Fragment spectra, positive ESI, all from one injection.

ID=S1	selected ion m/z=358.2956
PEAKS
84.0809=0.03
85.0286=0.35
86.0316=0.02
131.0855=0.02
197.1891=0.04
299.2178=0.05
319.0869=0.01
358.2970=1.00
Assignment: Ion formula C20H40NO4+; adduct and structure open. This scan alone may not settle the call. Eluted at 413 s.
Peak assignments: 84.0809 = C5H10N+ | 85.0286 = C4H5O2+ | 131.0855 = C10H11+ | 197.1891 = C13H25O+ | 358.2970 = C20H40NO4+ (precursor)

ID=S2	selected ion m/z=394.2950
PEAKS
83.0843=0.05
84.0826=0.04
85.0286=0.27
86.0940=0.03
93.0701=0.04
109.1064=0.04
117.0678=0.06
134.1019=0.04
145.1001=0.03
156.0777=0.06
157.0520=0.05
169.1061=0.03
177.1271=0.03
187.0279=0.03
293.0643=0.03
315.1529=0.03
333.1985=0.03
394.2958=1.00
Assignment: Ion formula probably C23H40NO4+. Eluted at 418 s.

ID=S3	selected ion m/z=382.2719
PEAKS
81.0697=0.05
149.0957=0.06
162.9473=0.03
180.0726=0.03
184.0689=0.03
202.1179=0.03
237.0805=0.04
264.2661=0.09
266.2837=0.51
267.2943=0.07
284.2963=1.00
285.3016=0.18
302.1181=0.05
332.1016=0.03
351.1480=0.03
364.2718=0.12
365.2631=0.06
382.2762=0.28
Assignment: Ion formula C18H41NO5P+; adduct and structure open. Eluted at 432 s.

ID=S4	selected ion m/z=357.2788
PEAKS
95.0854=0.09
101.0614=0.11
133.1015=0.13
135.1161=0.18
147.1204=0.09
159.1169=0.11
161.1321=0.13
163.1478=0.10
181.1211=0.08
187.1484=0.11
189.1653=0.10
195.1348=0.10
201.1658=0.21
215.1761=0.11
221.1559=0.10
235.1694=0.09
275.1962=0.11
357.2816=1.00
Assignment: Low-mass fragments fit 163.1478 C12H19+, 161.1321 C12H17+, 159.1169 C12H15+, 133.1015 C10H13+, 95.0854 C7H11+. No confident formula. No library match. Eluted at 424 s.

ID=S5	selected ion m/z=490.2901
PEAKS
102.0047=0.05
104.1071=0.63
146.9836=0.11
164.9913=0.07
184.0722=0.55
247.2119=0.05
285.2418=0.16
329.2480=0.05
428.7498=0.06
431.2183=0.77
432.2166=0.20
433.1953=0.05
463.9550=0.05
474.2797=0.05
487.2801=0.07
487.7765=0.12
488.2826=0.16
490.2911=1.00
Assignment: Probably LPC 14:0, C22H46NO7P, as [M+Na]+. Eluted at 427 s.
Peak assignments: 104.1071 = C5H14NO+ | 146.9836 = C4H4O4P+ | 164.9913 = C2H7NaO5P+ | 285.2418 = C17H33O3+ | 431.2183 = C19H37NaO7P+ (loss of C3H9N) | 490.2911 = C22H46NNaO7P+ (precursor)

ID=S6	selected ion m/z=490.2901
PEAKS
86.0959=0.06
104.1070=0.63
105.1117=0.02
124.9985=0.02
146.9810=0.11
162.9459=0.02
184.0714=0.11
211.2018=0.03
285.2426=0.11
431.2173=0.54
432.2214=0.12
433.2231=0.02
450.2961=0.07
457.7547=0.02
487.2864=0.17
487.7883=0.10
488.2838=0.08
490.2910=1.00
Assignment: A weak lead: LPC 14:0, C22H46NO7P, [M+Na]+. Eluted at 426 s.
Peak assignments: 86.0959 = C5H12N+ | 104.1070 = C5H14NO+ | 146.9810 = C2H5NaO4P+ | 285.2426 = C17H33O3+ | 431.2173 = C19H37NaO7P+ (loss of C3H9N) | 490.2910 = C22H46NNaO7P+ (precursor)

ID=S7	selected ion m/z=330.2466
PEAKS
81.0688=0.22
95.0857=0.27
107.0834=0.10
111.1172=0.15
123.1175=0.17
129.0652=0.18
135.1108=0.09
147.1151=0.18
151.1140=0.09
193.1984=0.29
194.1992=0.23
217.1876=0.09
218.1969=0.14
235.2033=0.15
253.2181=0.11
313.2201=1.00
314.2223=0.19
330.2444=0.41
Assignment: Ion formula probably C18H36NO2S+. This scan alone may not settle the call. Eluted at 421 s.

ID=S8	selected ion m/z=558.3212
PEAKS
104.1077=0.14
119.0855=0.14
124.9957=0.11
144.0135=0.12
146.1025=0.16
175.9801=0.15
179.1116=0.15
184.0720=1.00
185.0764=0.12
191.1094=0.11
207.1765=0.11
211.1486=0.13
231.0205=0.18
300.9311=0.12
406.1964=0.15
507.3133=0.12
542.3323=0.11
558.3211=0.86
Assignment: Ion formula probably C28H49NO8P+. This scan alone may not settle the call. Eluted at 420 s.

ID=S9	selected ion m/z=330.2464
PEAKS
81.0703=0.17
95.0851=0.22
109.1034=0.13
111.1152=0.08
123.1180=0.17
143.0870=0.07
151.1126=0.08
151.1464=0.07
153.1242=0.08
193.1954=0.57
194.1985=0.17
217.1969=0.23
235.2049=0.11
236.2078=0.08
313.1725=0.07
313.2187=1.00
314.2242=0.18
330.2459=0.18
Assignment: Ion formula probably C18H36NO2S+. This scan alone may not settle the call. Eluted at 422 s.
Peak assignments: 81.0703 = C6H9+ | 95.0851 = C7H11+ | 151.1126 = C10H15O+ | 193.1954 = C14H25+ | 235.2049 = C16H27O+ (loss of C2H9NOS) | 313.2187 = C18H33O2S+ (loss of NH3) | 330.2459 = C18H36NO2S+ (precursor)

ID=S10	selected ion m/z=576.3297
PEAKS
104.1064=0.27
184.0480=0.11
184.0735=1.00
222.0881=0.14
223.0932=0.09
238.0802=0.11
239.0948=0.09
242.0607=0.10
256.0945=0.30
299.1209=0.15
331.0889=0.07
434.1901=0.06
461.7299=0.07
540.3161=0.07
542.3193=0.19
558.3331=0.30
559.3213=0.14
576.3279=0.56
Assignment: C28H51NO9P+; most likely C28H50NO9P as [M+H]+. No structure assigned. Eluted at 419 s.
Peak assignments: 104.1064 = C5H14NO+ | 222.0881 = C8H17NO4P+ | 256.0945 = C8H19NO6P+ | 576.3279 = C28H51NO9P+ (precursor)

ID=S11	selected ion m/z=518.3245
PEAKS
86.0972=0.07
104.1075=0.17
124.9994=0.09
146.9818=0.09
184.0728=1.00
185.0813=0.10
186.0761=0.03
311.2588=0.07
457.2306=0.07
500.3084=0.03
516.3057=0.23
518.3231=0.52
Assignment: C26H49NO7P+; most likely C26H48NO7P as [M+H]+. No structure assigned. Eluted at 432 s.
Peak assignments: 86.0972 = C5H12N+ | 104.1075 = C5H14NO+ | 124.9994 = C2H6O4P+ | 185.0813 = C9H13O4+ | 311.2588 = C19H35O3+ | 518.3231 = C26H49NO7P+ (precursor)

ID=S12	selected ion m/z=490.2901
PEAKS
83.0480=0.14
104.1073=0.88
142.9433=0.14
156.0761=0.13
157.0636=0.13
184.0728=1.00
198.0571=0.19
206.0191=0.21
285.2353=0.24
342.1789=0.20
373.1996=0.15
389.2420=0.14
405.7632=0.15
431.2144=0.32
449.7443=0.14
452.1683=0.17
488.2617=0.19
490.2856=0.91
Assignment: Low-mass fragments fit 156.0761 C6H10N3O2+, 104.1073 C5H14NO+. No confident formula. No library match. Eluted at 428 s.

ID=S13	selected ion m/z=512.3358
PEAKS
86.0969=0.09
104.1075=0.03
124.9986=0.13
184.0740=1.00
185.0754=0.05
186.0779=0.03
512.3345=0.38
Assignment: A weak lead: LPC 16:0;O, C24H50NO8P, [M+H]+. This scan alone may not settle the call. Eluted at 429 s.
Peak assignments: 86.0969 = C5H12N+ | 512.3345 = C24H51NO8P+ (precursor)

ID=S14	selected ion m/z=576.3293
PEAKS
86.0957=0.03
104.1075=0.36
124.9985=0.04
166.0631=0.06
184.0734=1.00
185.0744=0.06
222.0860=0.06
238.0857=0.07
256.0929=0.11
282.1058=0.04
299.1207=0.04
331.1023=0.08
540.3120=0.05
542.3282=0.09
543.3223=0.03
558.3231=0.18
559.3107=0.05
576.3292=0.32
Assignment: C28H51NO9P+; most likely C28H50NO9P as [M+H]+. No structure assigned. This scan alone may not settle the call. Eluted at 417 s.
Peak assignments: 104.1075 = C5H14NO+ | 166.0631 = C5H13NO3P+ | 238.0857 = C15H12NO2+ | 576.3292 = C28H51NO9P+ (precursor)

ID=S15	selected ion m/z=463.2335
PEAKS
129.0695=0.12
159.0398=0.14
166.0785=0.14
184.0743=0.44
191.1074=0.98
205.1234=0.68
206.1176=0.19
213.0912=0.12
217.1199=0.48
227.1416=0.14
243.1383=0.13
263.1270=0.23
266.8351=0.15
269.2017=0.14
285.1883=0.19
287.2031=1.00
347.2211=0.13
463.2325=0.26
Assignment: Low-mass fragments fit 129.0695 C10H9+. No confident formula. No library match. Eluted at 422 s.

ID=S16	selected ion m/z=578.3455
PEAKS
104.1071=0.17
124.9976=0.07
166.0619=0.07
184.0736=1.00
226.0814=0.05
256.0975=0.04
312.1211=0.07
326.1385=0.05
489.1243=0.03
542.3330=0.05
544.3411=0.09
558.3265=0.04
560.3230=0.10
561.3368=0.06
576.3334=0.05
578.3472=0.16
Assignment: A weak lead: PC 20:2;O, C28H52NO9P, [M+H]+. Eluted at 413 s.
Peak assignments: 104.1071 = C5H14NO+ | 166.0619 = C5H13NO3P+ | 256.0975 = C15H14NO3+ | 312.1211 = C11H23NO7P+ | 578.3472 = C28H53NO9P+ (precursor)

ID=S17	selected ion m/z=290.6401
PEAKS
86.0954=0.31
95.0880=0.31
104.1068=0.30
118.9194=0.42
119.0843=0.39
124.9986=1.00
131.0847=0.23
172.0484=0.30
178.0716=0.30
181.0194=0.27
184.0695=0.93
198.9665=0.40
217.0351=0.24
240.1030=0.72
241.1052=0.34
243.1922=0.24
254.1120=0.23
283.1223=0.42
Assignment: No confident formula. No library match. Eluted at 430 s.

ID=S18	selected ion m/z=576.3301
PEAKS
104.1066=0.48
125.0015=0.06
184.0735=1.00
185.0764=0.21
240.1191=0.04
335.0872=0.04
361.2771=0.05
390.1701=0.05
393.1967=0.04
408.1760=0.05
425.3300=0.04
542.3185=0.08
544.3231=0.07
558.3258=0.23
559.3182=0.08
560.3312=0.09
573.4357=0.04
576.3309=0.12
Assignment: C28H51NO9P+; most likely C28H50NO9P as [M+H]+. No structure assigned. Eluted at 410 s.
Peak assignments: 104.1066 = C5H14NO+ | 576.3309 = C28H51NO9P+ (precursor)

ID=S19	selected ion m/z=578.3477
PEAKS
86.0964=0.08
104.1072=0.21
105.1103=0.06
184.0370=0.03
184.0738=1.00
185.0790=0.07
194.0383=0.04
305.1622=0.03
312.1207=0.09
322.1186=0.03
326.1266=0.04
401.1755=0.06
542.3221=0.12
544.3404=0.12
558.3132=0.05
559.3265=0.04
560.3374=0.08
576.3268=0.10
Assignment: A weak lead: PC 20:2;O, C28H52NO9P, [M+H]+. This scan alone may not settle the call. Eluted at 412 s.
Peak assignments: 86.0964 = C5H12N+ | 104.1072 = C5H14NO+ | 312.1207 = C11H23NO7P+ | 542.3221 = C28H49NO7P+ (loss of 2 H2O)

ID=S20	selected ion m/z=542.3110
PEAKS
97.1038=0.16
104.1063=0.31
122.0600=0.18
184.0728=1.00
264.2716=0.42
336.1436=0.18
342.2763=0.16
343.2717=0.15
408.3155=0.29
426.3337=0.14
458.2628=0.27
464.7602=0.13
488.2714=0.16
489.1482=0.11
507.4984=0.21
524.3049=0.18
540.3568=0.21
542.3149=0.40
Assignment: Low-mass fragments fit 122.0600 C7H8NO+. No confident formula. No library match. Eluted at 412 s.

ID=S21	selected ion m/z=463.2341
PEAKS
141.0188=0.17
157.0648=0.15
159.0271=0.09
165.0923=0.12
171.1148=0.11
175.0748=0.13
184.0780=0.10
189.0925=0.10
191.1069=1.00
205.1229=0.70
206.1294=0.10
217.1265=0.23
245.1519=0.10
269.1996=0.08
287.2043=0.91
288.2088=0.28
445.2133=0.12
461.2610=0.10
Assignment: Ion formula probably C25H35O8+. This scan alone may not settle the call. Eluted at 421 s.
Peak assignments: 141.0188 = C6H5O4+ | 157.0648 = C11H9O+ | 175.0748 = C11H11O2+ | 191.1069 = C12H15O2+ | 205.1229 = C13H17O2+ | 206.1294 = C13H18O2+•

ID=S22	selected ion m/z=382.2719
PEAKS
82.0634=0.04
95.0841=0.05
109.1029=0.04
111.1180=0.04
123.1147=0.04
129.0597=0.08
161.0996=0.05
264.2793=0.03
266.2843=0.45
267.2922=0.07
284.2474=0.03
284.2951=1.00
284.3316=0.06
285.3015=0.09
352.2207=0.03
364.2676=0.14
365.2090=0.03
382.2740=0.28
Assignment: A weak lead: SPBP 18:0;O2, C18H40NO5P, [M+H]+. This scan alone may not settle the call. Eluted at 433 s.
Peak assignments: 284.2951 = C18H38NO+ (loss of H3PO4) | 382.2740 = C18H41NO5P+ (precursor)

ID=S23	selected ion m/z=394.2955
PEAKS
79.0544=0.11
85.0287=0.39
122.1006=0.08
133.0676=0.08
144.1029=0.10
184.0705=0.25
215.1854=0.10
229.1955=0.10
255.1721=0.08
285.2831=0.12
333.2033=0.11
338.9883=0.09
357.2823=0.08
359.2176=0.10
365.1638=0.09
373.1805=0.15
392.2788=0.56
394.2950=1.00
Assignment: Low-mass fragments fit 85.0287 C4H5O2+, 79.0544 C6H7+. No confident formula. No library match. Eluted at 421 s.

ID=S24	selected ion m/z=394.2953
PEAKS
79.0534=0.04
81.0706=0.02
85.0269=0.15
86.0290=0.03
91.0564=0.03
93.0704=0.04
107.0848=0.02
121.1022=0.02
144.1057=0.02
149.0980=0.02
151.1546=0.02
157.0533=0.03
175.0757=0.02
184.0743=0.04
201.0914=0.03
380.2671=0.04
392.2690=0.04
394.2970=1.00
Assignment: Ion formula probably C23H40NO4+. Eluted at 419 s.

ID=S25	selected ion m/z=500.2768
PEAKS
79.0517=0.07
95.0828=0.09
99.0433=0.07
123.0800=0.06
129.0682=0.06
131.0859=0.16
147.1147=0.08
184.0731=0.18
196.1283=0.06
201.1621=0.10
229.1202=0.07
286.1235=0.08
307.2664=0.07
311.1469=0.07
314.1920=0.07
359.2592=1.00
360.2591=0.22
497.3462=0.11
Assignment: Ion formula probably C25H43NO7P+. Eluted at 427 s.
Peak assignments: 99.0433 = C5H7O2+ | 123.0800 = C8H11O+ | 131.0859 = C10H11+ | 229.1202 = C8H22O5P+ | 359.2592 = C23H35O3+

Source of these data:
Organism or sample type: Homo sapiens
Mass spectrometer: maXis 4G
Preparation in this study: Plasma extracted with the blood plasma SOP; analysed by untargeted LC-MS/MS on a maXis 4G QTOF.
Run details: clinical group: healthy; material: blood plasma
Study: Nobel twin study blood plasma
Repository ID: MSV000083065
